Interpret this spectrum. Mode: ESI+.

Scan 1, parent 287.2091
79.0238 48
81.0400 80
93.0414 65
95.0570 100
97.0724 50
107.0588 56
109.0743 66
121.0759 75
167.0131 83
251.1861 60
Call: Mass differences fit 2 H2O to 251.1861. Low-mass fragments fit 121.0759 C7H9N2+. It comes off at 4.0 min.

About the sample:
Organism or sample type: Cortinarius flexipes
MS platform: impact HD
This injection: extract: methanol; setting: wild collected, mushroom festival, rural; material: mushroom fruiting body tissue
Title: Mount Pisgah Mushrooms 2019 Samples
Tags: Mushrooms, Mount Pisgah
Repository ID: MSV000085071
